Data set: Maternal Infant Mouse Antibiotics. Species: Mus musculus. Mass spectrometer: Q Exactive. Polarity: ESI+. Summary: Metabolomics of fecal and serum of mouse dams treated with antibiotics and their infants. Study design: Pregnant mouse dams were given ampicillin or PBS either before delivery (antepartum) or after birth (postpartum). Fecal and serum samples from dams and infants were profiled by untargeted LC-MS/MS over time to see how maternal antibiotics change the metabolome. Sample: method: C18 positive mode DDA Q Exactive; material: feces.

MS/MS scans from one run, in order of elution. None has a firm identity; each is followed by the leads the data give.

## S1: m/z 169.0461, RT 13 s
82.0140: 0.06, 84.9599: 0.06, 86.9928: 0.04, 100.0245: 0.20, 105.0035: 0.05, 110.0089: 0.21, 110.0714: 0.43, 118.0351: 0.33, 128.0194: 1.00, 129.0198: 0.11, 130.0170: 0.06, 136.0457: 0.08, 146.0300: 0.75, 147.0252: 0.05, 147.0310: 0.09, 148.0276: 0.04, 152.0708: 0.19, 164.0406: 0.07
Probably not a sample metabolite as such: magnesium adduct ion, MgC5H9N2O3+. This scan alone may not settle the call.

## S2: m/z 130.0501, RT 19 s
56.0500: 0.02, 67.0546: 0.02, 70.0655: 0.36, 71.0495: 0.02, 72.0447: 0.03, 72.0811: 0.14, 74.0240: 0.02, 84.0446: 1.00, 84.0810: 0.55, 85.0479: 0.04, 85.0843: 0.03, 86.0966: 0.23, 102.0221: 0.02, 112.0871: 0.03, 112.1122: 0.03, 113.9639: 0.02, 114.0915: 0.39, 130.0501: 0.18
Ion formula probably C5H8NO3+.
Peaks: 130.0501 C5H8NO3+ (precursor) | 84.0446 C4H6NO+ (CH2O2 lost)
Structure candidates, most likely first: glutamic acid, NC(CCC(=O)O)C(=O)O as [M+H-H2O]+ (0.30) | 4-hydroxy-2,3-dihydro-1H-pyrrole-2-carboxylic acid, O=C(O)C1CC(O)=CN1 as [M+H]+ (0.04) | other (0.66)

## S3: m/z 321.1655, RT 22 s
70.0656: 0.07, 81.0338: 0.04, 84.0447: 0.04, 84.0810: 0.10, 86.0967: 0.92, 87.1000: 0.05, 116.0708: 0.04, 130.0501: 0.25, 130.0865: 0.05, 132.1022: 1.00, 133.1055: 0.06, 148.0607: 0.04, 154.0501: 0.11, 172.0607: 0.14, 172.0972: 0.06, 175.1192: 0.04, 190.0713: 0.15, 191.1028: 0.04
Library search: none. Formula candidates: C13H25N2O7+ (90% of fragment height). Fragments with one fitting formula: 172.0972 C8H14NO3+, 172.0607 C7H10NO4+, 132.1022 C6H14NO2+, 130.0501 C5H8NO3+, 86.0967 C5H12N+, 84.0810 C5H10N+, 70.0656 C4H8N+.

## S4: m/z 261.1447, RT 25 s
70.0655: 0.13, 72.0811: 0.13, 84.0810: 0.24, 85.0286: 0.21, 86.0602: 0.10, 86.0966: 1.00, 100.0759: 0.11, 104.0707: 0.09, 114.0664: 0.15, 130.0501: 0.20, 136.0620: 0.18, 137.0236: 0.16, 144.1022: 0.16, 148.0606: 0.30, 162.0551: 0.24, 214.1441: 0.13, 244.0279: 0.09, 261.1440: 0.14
Tentatively Leu-Glu, CC(C)CC(N)C(=O)NC(CCC(=O)O)C(=O)O or a related isomer (C11H20N2O5, [M+H]+). Likely class: Carboxylic acids and derivatives.
Peaks: 261.1440 C11H21N2O5+ (precursor) | 162.0551 C9H8NO2+ (C2H13NO3 lost) | 148.0606 C5H10NO4+ (C6H11NO lost) | 144.1022 C7H14NO2+ (C4H7NO3 lost) | 137.0236 C7H5O3+ (C4H16N2O2 lost) | 130.0501 C5H8NO3+ (C6H13NO2 lost) | 104.0707 C4H10NO2+ (C7H11NO3 lost) | 100.0759 C5H10NO+ (C6H11NO4 lost) | 86.0966 C5H12N+ (C6H9NO5 lost) | 86.0602 C4H8NO+ (C7H13NO4 lost) | 85.0286 C4H5O2+ (C7H16N2O3 lost) | 84.0810 C5H10N+ (C6H11NO5 lost) | 72.0811 C4H10N+ (C7H11NO5 lost) | 70.0655 C4H8N+ (C7H13NO5 lost)
Structure candidates for C11H20N2O5 [M+H]+, most likely first: Leu-Glu, CC(C)CC(N)C(=O)NC(CCC(=O)O)C(=O)O (0.25) | Isoleucylglutamate, CCC(C)C(N)C(=O)NC(CCC(=O)O)C(=O)O (0.07) | other (0.68)

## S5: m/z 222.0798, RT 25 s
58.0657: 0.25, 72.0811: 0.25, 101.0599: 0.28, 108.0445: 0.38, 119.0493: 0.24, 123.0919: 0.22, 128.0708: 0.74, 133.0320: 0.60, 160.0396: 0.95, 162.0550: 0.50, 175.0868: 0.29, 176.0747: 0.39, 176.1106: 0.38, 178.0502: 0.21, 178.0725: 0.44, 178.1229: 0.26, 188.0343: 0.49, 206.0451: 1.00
Likely formula C8H15NO4S ([M+H]+, ion C8H16NO4S+).

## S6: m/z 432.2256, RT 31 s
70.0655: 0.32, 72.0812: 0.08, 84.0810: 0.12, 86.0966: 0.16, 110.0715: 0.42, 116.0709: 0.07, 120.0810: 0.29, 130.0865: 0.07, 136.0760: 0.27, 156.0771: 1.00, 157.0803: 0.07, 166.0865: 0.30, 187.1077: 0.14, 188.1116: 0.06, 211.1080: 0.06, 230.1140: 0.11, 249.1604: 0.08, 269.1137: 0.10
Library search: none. No formula scored well. Fragments with one fitting formula: 166.0865 C9H12NO2+, 156.0771 C6H10N3O2+, 136.0760 C8H10NO+, 130.0865 C6H12NO2+, 120.0810 C8H10N+, 116.0709 C5H10NO2+, 110.0715 C5H8N3+, 86.0966 C5H12N+, 84.0810 C5H10N+, 72.0812 C4H10N+, 70.0655 C4H8N+.

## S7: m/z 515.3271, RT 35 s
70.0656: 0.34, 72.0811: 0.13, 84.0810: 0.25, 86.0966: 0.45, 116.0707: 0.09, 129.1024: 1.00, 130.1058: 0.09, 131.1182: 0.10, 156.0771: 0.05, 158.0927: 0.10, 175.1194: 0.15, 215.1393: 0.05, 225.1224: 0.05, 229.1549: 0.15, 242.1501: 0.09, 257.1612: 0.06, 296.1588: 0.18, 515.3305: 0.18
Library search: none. No formula scored well. Fragments with one fitting formula: 158.0927 C6H12N3O2+, 131.1182 C6H15N2O+, 129.1024 C6H13N2O+, 116.0707 C5H10NO2+, 86.0966 C5H12N+, 84.0810 C5H10N+, 72.0811 C4H10N+, 70.0656 C4H8N+.

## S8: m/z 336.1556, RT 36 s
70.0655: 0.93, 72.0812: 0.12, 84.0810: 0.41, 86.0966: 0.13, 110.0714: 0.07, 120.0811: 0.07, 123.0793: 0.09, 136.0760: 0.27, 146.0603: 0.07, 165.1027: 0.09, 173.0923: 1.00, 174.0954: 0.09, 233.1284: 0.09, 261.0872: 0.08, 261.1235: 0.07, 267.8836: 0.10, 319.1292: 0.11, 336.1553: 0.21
Tentatively Tyr-Pro-Gly, NC(Cc1ccc(O)cc1)C(=O)N1CCCC1C(=O)NCC(=O)O or a related isomer (C16H21N3O5, [M+H]+). Likely class: Carboxylic acids and derivatives.
Peaks: 336.1553 C16H22N3O5+ (precursor) | 319.1292 C16H19N2O5+ (NH3 lost) | 261.1235 C14H17N2O3+ (C2H5NO2 lost) | 261.0872 C13H13N2O4+ (C3H9NO lost) | 233.1284 C13H17N2O2+ (C3H5NO3 lost) | 173.0923 C7H13N2O3+ (C9H9NO2 lost) | 165.1027 C9H13N2O+ (C7H9NO4 lost) | 146.0603 C9H8NO+ (C7H14N2O4 lost) | 136.0760 C8H10NO+ | 120.0811 C8H10N+ | 110.0714 C5H8N3+ | 86.0966 C5H12N+ | 84.0810 C5H10N+ | 72.0812 C4H10N+ | 70.0655 C4H8N+
Structure candidates for C16H21N3O5 [M+H]+, most likely first: Tyr-Pro-Gly, NC(Cc1ccc(O)cc1)C(=O)N1CCCC1C(=O)NCC(=O)O (0.67) | other (0.33)

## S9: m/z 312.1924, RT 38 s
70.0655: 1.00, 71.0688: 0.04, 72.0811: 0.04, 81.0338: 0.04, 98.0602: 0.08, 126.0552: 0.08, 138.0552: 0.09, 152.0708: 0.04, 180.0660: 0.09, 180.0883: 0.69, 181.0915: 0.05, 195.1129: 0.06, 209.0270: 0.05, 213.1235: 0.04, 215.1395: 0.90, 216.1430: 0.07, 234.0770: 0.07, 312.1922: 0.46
Tentatively Pro-Pro-Val, CC(C)C(NC(=O)C1CCCN1C(=O)C1CCCN1)C(=O)O or a related isomer (C15H25N3O4, [M+H]+). Likely class: Polypeptides.
Peaks: 312.1922 C15H26N3O4+ (precursor) | 215.1395 C10H19N2O3+ (C5H7NO lost) | 213.1235 C10H17N2O3+ (C5H9NO lost) | 195.1129 C10H15N2O2+ (C5H11NO2 lost) | 180.0660 C9H10NO3+ (C6H16N2O lost) | 138.0552 C7H8NO2+ (C8H18N2O2 lost) | 126.0552 C6H8NO2+ (C9H18N2O2 lost) | 98.0602 C5H8NO+ | 72.0811 C4H10N+ | 70.0655 C4H8N+
Structure candidates for C15H25N3O4 [M+H]+, most likely first: Pro-Pro-Val, CC(C)C(NC(=O)C1CCCN1C(=O)C1CCCN1)C(=O)O (0.66) | other (0.34)

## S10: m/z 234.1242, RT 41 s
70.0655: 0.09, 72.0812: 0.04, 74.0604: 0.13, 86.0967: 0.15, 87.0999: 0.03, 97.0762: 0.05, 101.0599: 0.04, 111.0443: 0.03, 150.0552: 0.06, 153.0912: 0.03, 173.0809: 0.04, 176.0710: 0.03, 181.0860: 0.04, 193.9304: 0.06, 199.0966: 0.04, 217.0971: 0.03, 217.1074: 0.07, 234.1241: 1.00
Likely formula C12H15N3O2 ([M+H]+, ion C12H16N3O2+).
Peaks: 234.1241 C12H16N3O2+ (precursor) | 217.0971 C12H13N2O2+ (NH3 lost) | 176.0710 C10H10NO2+ (C2H6N2 lost) | 153.0912 C9H13O2+ (C3H3N3 lost) | 150.0552 C8H8NO2+ (C4H8N2 lost) | 111.0443 C6H7O2+ (C6H9N3 lost) | 101.0599 C5H9O2+ (C7H7N3 lost) | 97.0762 C5H9N2+ (C7H7NO2 lost) | 86.0967 C5H12N+ (C7H4N2O2 lost) | 74.0604 C3H8NO+ (C9H8N2O lost) | 72.0812 C4H10N+ (C8H6N2O2 lost) | 70.0655 C4H8N+ (C8H8N2O2 lost)

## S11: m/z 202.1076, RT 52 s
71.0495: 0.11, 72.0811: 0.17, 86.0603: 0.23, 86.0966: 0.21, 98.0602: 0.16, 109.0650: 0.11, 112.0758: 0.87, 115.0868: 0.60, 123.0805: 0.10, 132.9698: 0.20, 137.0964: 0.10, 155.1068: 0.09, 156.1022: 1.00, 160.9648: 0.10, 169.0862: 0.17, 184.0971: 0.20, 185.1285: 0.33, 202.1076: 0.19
Likely formula C9H15NO4 ([M+H]+, ion C9H16NO4+). Likely class: Carboxylic acids and derivatives.
Peaks: 202.1076 C9H16NO4+ (precursor) | 184.0971 C9H14NO3+ (H2O lost) | 156.1022 C8H14NO2+ (CH2O2 lost) | 123.0805 C8H11O+ (CH5NO3 lost) | 112.0758 C6H10NO+ (C3H6O3 lost) | 109.0650 C7H9O+ (C2H7NO3 lost) | 98.0602 C5H8NO+ (C4H8O3 lost) | 86.0966 C5H12N+ (C4H4O4 lost) | 86.0603 C4H8NO+ (C5H8O3 lost) | 72.0811 C4H10N+ (C5H6O4 lost) | 71.0495 C4H7O+ (C5H9NO3 lost)

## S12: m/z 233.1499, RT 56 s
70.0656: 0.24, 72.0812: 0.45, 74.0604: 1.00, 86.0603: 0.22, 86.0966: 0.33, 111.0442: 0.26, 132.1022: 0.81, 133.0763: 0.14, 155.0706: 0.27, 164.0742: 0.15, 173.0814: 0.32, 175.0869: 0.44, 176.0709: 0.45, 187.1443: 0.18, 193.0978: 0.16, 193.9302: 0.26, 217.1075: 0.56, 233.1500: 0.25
Likely formula C10H20N2O4 ([M+H]+, ion C10H21N2O4+). Likely class: Carboxylic acids and derivatives.
Peaks: 233.1500 C10H21N2O4+ (precursor) | 187.1443 C9H19N2O2+ (CH2O2 lost) | 173.0814 C8H13O4+ (C2H8N2 lost) | 155.0706 C8H11O3+ (C2H10N2O lost) | 133.0763 C8H9N2+ (C2H12O4 lost) | 132.1022 C6H14NO2+ (C4H7NO2 lost) | 111.0442 C6H7O2+ (C4H14N2O2 lost) | 86.0966 C5H12N+ (C5H9NO4 lost) | 86.0603 C4H8NO+ (C6H13NO3 lost) | 74.0604 C3H8NO+ (C7H13NO3 lost) | 72.0812 C4H10N+ (C6H11NO4 lost) | 70.0656 C4H8N+ (C6H13NO4 lost)

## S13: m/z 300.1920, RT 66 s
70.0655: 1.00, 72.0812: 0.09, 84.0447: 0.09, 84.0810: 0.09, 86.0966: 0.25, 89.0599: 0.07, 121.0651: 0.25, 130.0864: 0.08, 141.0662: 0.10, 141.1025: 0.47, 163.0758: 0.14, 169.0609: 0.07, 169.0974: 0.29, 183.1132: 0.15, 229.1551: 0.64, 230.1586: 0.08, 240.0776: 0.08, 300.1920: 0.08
Tentatively Ala-Pro-Ile, CCC(C)C(NC(=O)C1CCCN1C(=O)C(C)N)C(=O)O or a related isomer (C14H25N3O4, [M+H]+).
Peaks: 300.1920 C14H26N3O4+ (precursor) | 229.1551 C11H21N2O3+ (C3H5NO lost) | 183.1132 C9H15N2O2+ (C5H11NO2 lost) | 169.0974 C8H13N2O2+ (C6H13NO2 lost) | 169.0609 C7H9N2O3+ (C7H17NO lost) | 163.0758 C10H11O2+ (C4H15N3O2 lost) | 141.1025 C7H13N2O+ (C7H13NO3 lost) | 141.0662 C6H9N2O2+ (C8H17NO2 lost) | 130.0864 C6H12NO2+ (C8H14N2O2 lost) | 121.0651 C8H9O+ (C6H17N3O3 lost) | 86.0966 C5H12N+ | 84.0810 C5H10N+ | 84.0447 C4H6NO+ | 72.0812 C4H10N+ | 70.0655 C4H8N+
Structure candidates for C14H25N3O4 [M+H]+, most likely first: Ala-Pro-Ile, CCC(C)C(NC(=O)C1CCCN1C(=O)C(C)N)C(=O)O (0.08) | Ala-Pro-Leu, CC(C)CC(NC(=O)C1CCCN1C(=O)C(C)N)C(=O)O (0.03) | other (0.89)

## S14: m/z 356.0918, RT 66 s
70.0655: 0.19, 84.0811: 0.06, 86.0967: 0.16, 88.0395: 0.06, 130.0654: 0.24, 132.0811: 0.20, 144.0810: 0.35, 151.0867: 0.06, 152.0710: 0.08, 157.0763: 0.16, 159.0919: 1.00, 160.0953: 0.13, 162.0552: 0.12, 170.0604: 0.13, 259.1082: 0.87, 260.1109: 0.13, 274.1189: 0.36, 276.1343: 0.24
Likely formula C14H17N3O6S ([M+H]+, ion C14H18N3O6S+). Likely class: Carboxylic acids and derivatives.
Peaks: 276.1343 C14H18N3O3+ (SO3 lost) | 274.1189 C14H16N3O3+ (H2O3S lost) | 259.1082 C14H15N2O3+ (H3NO3S lost) | 162.0552 C9H8NO2+ (C5H10N2O4S lost) | 159.0919 C10H11N2+ (C4H7NO6S lost) | 157.0763 C10H9N2+ (C4H9NO6S lost) | 152.0710 C8H10NO2+ | 151.0867 C8H11N2O+ | 144.0810 C10H10N+ | 132.0811 C9H10N+ | 130.0654 C9H8N+ | 88.0395 C3H6NO2+ | 86.0967 C5H12N+ | 84.0811 C5H10N+ | 70.0655 C4H8N+
Structure candidates for C14H17N3O6S [M+H]+, most likely first: NC(Cc1c[nH]c2ccccc12)C(=O)NC(CS(=O)(=O)O)C(=O)O (in silico) (0.17) | other (0.83)

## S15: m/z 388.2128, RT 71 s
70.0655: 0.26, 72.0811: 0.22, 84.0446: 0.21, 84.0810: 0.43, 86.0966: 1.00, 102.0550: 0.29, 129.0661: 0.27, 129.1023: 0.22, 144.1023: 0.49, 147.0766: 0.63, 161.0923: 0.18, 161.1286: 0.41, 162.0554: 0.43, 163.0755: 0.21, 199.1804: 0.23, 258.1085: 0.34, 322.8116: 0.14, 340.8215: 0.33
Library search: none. No formula scored well. Fragments with one fitting formula: 161.1286 C7H17N2O2+, 161.0923 C6H13N2O3+, 147.0766 C5H11N2O3+, 144.1023 C7H14NO2+, 129.1023 C6H13N2O+, 129.0661 C5H9N2O2+, 102.0550 C4H8NO2+, 86.0966 C5H12N+, 84.0810 C5H10N+, 84.0446 C4H6NO+, 72.0811 C4H10N+, 70.0655 C4H8N+.

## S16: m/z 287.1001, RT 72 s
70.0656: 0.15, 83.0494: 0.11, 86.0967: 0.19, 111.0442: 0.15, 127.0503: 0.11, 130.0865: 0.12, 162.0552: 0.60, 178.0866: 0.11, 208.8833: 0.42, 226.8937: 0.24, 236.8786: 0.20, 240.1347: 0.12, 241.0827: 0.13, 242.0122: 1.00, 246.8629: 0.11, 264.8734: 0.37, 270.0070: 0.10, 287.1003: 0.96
Likely formula C13H16N2O4 ([M+Na]+, ion C13H16N2NaO4+).

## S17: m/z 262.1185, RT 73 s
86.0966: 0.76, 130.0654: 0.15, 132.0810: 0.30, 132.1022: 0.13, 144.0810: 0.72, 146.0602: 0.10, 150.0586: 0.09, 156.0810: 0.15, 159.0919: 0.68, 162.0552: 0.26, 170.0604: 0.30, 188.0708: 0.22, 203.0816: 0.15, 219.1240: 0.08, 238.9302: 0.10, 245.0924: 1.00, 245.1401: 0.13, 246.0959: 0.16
Likely Trp-gly, NC(Cc1c[nH]c2ccccc12)C(=O)NCC(=O)O or a close isomer (C13H15N3O3, [M+H]+). Likely class: Carboxylic acids and derivatives.
Peaks: 245.0924 C13H13N2O3+ (NH3 lost) | 203.0816 C11H11N2O2+ (C2H5NO lost) | 188.0708 C11H10NO2+ (C2H6N2O lost) | 170.0604 C11H8NO+ (C2H8N2O2 lost) | 162.0552 C9H8NO2+ (C4H8N2O lost) | 159.0919 C10H11N2+ (C3H5NO3 lost) | 156.0810 C11H10N+ (C2H6N2O3 lost) | 146.0602 C9H8NO+ (C4H8N2O2 lost) | 144.0810 C10H10N+ (C3H6N2O3 lost) | 132.0810 C9H10N+ (C4H6N2O3 lost) | 130.0654 C9H8N+ (C4H8N2O3 lost) | 86.0966 C5H12N+ (C8H4N2O3 lost)
Structure candidates for C13H15N3O3 [M+H]+, most likely first: Trp-gly, NC(Cc1c[nH]c2ccccc12)C(=O)NCC(=O)O (0.75) | other (0.25)

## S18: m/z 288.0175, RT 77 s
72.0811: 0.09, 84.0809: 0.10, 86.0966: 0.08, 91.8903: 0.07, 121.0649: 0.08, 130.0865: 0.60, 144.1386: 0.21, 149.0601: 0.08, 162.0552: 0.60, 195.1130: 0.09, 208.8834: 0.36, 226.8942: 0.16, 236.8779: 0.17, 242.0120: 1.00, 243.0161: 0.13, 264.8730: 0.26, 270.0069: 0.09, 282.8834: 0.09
Likely formula C10H9NO7S ([M+H]+, ion C10H10NO7S+). Much of the strong signal is not assigned to this ion.

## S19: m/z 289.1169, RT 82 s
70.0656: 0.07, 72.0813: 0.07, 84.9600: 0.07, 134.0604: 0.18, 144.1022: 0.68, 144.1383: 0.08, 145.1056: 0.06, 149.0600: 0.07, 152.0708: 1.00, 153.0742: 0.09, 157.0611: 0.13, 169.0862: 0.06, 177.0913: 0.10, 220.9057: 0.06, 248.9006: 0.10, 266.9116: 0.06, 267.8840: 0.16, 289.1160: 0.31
Likely formula C13H18N2O4 ([M+Na]+, ion C13H18N2NaO4+). This ion alone may not settle the call.
Peaks: 289.1160 C13H18N2NaO4+ (precursor) | 177.0913 C11H13O2+ (C2H5N2NaO2 lost) | 169.0862 C9H13O3+ (C4H5N2NaO lost) | 157.0611 C6H9N2O3+ (C7H9NaO lost) | 152.0708 C8H10NO2+ (C5H8NNaO2 lost) | 149.0600 C9H9O2+ (C4H9N2NaO2 lost) | 144.1022 C7H14NO2+ (C6H4NNaO2 lost) | 134.0604 C8H8NO+ (C5H10NNaO3 lost) | 72.0813 C4H10N+ | 70.0656 C4H8N+

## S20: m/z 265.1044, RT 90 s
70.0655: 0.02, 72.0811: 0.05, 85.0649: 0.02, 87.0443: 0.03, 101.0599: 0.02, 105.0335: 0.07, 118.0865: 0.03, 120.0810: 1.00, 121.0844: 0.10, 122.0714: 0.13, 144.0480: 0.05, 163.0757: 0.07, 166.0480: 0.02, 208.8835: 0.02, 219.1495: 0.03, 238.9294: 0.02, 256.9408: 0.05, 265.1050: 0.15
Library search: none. Formula candidates: C10H13N6O3+ (66% of fragment height). If right, neutral C10H12N6O3, [M+H]+. If C10H13N6O3+: fragments: 122.0714 C6H8N3+, 72.0811 C4H10N+.

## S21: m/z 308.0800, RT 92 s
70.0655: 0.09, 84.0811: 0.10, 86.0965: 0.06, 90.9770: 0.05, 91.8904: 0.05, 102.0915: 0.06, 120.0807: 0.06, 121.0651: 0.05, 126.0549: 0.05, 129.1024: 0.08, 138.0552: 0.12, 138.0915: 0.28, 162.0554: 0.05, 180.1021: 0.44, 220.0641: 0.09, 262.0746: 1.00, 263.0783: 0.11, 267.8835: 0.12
Ion formula probably C11H18NO7S+. This ion alone may not settle the call.
Peaks: 262.0746 C10H16NO5S+ (CH2O2 lost) | 220.0641 C8H14NO4S+ (C3H4O3 lost) | 180.1021 C10H14NO2+ (CH4O5S lost) | 162.0554 C9H8NO2+ (C2H10O5S lost) | 138.0915 C8H12NO+ (C3H6O6S lost) | 138.0552 C7H8NO2+ (C4H10O5S lost) | 126.0549 C6H8NO2+ (C5H10O5S lost) | 121.0651 C8H9O+ (C3H9NO6S lost) | 120.0807 C8H10N+ (C3H8O7S lost) | 102.0915 C5H12NO+ | 86.0965 C5H12N+ | 84.0811 C5H10N+ | 70.0655 C4H8N+

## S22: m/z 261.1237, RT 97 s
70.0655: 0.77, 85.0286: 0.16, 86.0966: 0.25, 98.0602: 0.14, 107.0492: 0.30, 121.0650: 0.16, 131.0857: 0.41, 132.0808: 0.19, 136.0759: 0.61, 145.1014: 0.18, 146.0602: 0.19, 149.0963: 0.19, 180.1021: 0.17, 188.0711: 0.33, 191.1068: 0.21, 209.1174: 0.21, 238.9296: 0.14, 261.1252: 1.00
Tentatively cyclo(tyrosyl-prolyl), O=C1NC(Cc2ccc(O)cc2)C(=O)N2CCCC12 or a related isomer (C14H16N2O3, [M+H]+). Likely class: Carboxylic acids and derivatives.
Peaks: 261.1252 C14H17N2O3+ (precursor) | 191.1068 C12H15O2+ (C2H2N2O lost) | 188.0711 C11H10NO2+ (C3H7NO lost) | 180.1021 C10H14NO2+ (C4H3NO lost) | 149.0963 C10H13O+ (C4H4N2O2 lost) | 146.0602 C9H8NO+ (C5H9NO2 lost) | 145.1014 C11H13+ (C3H4N2O3 lost) | 136.0759 C8H10NO+ (C6H7NO2 lost) | 132.0808 C9H10N+ (C5H7NO3 lost) | 131.0857 C10H11+ (C4H6N2O3 lost) | 121.0650 C8H9O+ (C6H8N2O2 lost) | 107.0492 C7H7O+ (C7H10N2O2 lost) | 98.0602 C5H8NO+ (C9H9NO2 lost) | 86.0966 C5H12N+ (C9H5NO3 lost) | 85.0286 C4H5O2+ (C10H12N2O lost) | 70.0655 C4H8N+ (C10H9NO3 lost)
Structure candidates for C14H16N2O3 [M+H]+, most likely first: cyclo(tyrosyl-prolyl), O=C1NC(Cc2ccc(O)cc2)C(=O)N2CCCC12 (0.56) | other (0.44)

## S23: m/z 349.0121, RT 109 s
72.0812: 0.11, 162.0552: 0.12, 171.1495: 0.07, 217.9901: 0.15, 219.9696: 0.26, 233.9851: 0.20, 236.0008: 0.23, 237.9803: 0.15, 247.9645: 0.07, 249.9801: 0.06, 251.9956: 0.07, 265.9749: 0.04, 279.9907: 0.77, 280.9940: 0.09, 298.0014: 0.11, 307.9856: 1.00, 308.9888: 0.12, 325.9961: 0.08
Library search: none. No formula scored well. Losses from the precursor: C5H7NO3 to 219.9696. Fragments with one fitting formula: 72.0812 C4H10N+.

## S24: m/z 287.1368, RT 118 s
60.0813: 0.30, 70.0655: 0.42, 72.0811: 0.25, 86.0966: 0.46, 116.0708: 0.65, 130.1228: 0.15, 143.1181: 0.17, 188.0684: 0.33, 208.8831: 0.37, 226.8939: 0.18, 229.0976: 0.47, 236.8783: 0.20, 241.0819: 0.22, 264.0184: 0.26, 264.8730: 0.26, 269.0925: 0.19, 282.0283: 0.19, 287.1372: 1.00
Ion formula probably C14H20N2NaO3+.
Peaks: 287.1372 C14H20N2NaO3+ (precursor) | 188.0684 C9H11NNaO2+ (C5H9NO lost) | 143.1181 C7H15N2O+ (C7H5NaO2 lost) | 130.1228 C7H16NO+ (C7H4NNaO2 lost) | 116.0708 C5H10NO2+ (C9H10NNaO lost) | 86.0966 C5H12N+ | 72.0811 C4H10N+ | 70.0655 C4H8N+ | 60.0813 C3H10N+
Structure candidates for C14H20N2O3 [M+Na]+, most likely first: Vorinostat, O=C(CCCCCCC(=O)Nc1ccccc1)NO (0.10) | other (0.90)

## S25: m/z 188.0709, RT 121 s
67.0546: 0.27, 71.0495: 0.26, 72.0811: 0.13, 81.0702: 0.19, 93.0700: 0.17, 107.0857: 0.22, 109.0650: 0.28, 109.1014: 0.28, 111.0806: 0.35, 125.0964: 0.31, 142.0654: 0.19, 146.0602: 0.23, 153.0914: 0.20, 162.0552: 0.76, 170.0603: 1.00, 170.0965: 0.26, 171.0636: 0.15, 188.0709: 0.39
Composition C11H10NO2+; not identified further. Possibly formed in the source.
